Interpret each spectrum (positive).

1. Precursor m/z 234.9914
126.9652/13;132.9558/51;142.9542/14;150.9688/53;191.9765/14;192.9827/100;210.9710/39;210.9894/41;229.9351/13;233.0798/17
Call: Ion formula probably C9H9Cl2O3+. A better scan would help confirm this. Some main peaks are unassigned, so the spectrum may be mixed. tR 93 s.

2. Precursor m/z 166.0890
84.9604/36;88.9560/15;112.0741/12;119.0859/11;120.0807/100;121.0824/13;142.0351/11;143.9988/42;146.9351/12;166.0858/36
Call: No confident match or formula. tR 102 s.

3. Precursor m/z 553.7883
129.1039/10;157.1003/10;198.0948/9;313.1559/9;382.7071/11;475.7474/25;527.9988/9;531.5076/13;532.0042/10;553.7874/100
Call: No annotation. tR 109 s.

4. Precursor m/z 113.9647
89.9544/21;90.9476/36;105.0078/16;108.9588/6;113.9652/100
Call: Reads as iron adduct ion (FeC2H4NO+). A better scan would help confirm this. tR 135 s.

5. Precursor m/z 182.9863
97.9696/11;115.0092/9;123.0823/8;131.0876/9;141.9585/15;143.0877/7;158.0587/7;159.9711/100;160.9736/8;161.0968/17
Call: Reads as inorganic or metal-containing ion. tR 150 s.

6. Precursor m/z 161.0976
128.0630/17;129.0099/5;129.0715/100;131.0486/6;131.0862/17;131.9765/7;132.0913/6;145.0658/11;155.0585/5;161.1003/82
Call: Precursor loses CH2O to 131.0862, CH4O to 129.0715. tR 159 s.

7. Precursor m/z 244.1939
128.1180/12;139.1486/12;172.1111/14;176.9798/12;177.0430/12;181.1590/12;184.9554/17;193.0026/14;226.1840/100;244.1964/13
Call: Precursor loses H2O to 226.1840. tR 165 s.

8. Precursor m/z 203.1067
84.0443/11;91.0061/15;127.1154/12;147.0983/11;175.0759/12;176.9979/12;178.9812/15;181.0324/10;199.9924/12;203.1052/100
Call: Precursor loses C2H4 to 175.0759. tR 177 s.

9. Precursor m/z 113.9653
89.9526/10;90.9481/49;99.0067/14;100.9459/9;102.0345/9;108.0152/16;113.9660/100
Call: Reads as inorganic or metal-containing ion. tR 234 s.

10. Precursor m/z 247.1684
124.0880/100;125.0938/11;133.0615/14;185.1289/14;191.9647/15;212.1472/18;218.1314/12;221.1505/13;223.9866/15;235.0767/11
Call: Ion formula probably C16H23O2+. tR 425 s.

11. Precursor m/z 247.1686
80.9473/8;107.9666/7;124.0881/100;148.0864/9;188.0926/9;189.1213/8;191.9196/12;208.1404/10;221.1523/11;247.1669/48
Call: Ion formula probably C16H23O2+. tR 551 s.
Peak assignments: 221.1523 C14H21O2+ loss of C2H2; 247.1669 C16H23O2+ precursor

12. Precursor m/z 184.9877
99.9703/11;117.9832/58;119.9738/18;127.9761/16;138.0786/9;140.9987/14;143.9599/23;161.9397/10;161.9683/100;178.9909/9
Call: Reads as inorganic or metal-containing ion. tR 554 s.

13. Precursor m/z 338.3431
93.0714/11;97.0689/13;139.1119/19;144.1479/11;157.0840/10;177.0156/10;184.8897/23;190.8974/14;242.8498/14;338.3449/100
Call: Not annotated. tR 671 s.

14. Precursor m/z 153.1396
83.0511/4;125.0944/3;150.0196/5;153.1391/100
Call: Ion formula probably C9H17N2+. A better scan would help confirm this. tR 690 s.

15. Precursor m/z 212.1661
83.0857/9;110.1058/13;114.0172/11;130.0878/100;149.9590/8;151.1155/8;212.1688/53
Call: No confident match or formula. tR 698 s.

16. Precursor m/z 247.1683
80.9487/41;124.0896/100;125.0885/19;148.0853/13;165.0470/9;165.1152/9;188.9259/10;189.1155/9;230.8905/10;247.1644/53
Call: Ion formula probably C12H19N6+. A better scan would help confirm this. Some main peaks are unassigned, so the spectrum may be mixed. tR 739 s.

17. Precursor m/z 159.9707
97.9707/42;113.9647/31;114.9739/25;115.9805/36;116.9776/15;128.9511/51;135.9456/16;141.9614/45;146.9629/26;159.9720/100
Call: Precursor loses CO2 to 115.9805, CH2O2 to 113.9647. tR 889 s.

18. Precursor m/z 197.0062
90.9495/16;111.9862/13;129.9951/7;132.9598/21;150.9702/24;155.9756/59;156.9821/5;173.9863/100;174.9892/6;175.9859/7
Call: Reads as inorganic or metal-containing ion. tR 898 s.

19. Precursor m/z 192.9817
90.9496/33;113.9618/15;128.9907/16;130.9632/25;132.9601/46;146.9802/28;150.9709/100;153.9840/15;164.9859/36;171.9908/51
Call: Precursor loses CO to 164.9859, C2H2O to 150.9709, C2H4O2 to 132.9601. tR 900 s.

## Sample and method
Instrument: maXis
Sample: run type: blank
Dataset: CalTech murine model autism study 1st set
